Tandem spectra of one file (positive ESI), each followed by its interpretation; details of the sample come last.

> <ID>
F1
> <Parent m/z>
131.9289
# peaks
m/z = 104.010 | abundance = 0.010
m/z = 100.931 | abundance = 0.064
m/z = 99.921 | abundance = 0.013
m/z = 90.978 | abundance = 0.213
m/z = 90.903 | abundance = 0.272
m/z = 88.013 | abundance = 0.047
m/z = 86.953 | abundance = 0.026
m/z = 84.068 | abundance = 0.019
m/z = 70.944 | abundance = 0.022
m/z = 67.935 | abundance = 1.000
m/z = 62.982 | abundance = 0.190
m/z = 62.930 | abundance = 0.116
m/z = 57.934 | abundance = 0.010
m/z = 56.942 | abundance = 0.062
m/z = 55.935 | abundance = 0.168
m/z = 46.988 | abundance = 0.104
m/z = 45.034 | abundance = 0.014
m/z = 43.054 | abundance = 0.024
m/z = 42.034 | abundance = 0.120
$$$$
Likely inorganic or metal-containing ion. RT = 0.3 min

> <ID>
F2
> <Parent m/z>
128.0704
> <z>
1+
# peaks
m/z = 128.070 | abundance = 0.075 | id = C6H10NO2+ (precursor)
m/z = 112.008 | abundance = 0.103
m/z = 110.059 | abundance = 0.177 | id = C6H8NO+ loss of H2O
m/z = 110.032 | abundance = 0.034
m/z = 98.959 | abundance = 0.106
m/z = 95.951 | abundance = 0.080
m/z = 83.073 | abundance = 0.365
m/z = 83.008 | abundance = 0.099
m/z = 82.066 | abundance = 1.000 | id = C5H8N+ loss of CH2O2
m/z = 80.027 | abundance = 0.019
m/z = 80.008 | abundance = 0.139
m/z = 76.010 | abundance = 0.166
m/z = 72.939 | abundance = 0.050
m/z = 71.928 | abundance = 0.086
m/z = 67.932 | abundance = 0.080
m/z = 67.041 | abundance = 0.102
m/z = 63.024 | abundance = 0.100 | id = C5H3+ loss of CH7NO2
m/z = 58.943 | abundance = 0.133
m/z = 57.935 | abundance = 0.306
m/z = 56.965 | abundance = 0.050
m/z = 56.942 | abundance = 0.171
m/z = 55.945 | abundance = 0.036
m/z = 55.054 | abundance = 0.411 | id = C4H7+ loss of C2H3NO2
m/z = 54.984 | abundance = 0.018
m/z = 54.948 | abundance = 0.182
m/z = 54.034 | abundance = 0.168 | id = C3H4N+ loss of C3H6O2
m/z = 46.985 | abundance = 0.064
m/z = 40.969 | abundance = 0.100
$$$$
Ion C6H10NO2+, likely [M+H]+ of C6H9NO2; structure open. RT = 1.5 min

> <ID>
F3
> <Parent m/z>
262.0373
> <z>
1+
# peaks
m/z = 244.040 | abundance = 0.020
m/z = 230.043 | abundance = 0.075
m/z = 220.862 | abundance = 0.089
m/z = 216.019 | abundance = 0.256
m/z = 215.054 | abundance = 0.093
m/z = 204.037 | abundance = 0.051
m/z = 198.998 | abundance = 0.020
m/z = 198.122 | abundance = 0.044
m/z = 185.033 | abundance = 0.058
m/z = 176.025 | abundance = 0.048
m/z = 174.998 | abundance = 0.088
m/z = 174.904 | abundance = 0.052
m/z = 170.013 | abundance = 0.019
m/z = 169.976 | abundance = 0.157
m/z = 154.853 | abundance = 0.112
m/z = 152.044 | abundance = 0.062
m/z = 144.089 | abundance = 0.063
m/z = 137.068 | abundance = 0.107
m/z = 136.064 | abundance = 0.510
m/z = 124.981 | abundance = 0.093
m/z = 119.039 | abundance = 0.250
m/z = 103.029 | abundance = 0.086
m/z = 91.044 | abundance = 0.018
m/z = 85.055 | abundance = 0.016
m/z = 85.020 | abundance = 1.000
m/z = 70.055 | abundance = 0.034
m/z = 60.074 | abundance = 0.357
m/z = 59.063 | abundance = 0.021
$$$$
Tentative composition C9H12NO6S+. A better scan would help confirm this. RT = 1.7 min

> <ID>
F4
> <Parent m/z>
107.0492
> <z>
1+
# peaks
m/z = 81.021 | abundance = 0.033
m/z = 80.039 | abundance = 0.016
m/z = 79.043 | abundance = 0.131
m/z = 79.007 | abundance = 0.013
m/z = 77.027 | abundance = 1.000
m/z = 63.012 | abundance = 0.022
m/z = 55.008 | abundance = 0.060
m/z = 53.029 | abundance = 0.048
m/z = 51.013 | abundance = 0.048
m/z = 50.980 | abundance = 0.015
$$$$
Ion formula C7H7O+; adduct and structure open. A better scan would help confirm this. Some main peaks are unassigned, so the spectrum may be mixed. RT = 1.8 min

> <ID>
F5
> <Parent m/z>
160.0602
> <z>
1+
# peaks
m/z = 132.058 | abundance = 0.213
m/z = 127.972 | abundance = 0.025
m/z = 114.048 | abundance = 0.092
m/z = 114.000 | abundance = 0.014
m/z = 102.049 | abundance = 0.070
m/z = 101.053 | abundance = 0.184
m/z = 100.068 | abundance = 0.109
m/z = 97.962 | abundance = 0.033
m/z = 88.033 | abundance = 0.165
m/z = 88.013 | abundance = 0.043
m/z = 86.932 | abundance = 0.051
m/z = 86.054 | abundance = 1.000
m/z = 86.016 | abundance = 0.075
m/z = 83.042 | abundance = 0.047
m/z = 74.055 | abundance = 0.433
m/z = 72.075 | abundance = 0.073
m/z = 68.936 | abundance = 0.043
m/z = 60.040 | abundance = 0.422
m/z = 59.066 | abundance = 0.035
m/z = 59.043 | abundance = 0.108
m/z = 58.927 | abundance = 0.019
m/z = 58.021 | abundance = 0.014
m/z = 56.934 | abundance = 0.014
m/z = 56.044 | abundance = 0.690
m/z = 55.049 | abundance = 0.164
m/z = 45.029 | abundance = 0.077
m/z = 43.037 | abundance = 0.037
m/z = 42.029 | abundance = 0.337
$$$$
Ion formula C6H10NO4+; adduct and structure open. A better scan would help confirm this. Some main peaks are unassigned, so the spectrum may be mixed. RT = 1.8 min

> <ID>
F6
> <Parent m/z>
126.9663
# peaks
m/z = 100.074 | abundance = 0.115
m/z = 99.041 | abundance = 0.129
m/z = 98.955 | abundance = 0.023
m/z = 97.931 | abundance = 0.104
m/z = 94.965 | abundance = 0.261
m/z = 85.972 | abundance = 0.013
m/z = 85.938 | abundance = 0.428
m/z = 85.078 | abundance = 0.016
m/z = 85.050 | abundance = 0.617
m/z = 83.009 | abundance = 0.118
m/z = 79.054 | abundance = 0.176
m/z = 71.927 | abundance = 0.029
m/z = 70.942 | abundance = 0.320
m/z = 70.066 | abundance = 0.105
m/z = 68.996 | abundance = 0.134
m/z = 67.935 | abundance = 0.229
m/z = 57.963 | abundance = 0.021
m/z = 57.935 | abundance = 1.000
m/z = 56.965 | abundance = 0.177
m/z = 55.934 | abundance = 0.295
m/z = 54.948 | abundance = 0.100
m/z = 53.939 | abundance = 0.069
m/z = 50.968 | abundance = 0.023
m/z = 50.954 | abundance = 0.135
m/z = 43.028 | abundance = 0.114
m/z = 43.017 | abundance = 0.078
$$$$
No confident match or formula. RT = 2.8 min

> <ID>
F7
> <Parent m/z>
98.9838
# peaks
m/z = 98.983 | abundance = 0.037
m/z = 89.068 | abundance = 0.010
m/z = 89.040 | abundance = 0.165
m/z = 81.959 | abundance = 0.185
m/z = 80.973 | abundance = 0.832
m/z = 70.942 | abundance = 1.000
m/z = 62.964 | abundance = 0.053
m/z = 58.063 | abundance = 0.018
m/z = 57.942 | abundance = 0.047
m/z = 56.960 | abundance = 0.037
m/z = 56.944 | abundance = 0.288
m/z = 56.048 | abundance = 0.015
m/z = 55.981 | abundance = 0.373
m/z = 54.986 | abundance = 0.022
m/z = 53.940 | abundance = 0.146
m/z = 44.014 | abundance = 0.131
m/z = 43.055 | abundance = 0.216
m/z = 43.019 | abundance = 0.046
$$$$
Likely inorganic or metal-containing ion. RT = 3.1 min

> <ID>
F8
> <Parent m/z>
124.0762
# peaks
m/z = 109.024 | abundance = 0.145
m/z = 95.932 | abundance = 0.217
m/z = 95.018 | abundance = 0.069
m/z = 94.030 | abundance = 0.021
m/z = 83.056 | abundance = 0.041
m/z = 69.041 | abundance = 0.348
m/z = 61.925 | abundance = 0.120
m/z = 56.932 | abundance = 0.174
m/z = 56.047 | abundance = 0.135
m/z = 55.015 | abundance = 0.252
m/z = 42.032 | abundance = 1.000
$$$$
Ion formula C7H10NO+; adduct and structure open. A better scan would help confirm this. Some main peaks are unassigned, so the spectrum may be mixed. RT = 3.1 min

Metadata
Organism or sample type: Homo sapiens
Instrument: 6545 Q-TOF LC/MS
Dose: 5 uL injection
Method: reversed-phase LC
Data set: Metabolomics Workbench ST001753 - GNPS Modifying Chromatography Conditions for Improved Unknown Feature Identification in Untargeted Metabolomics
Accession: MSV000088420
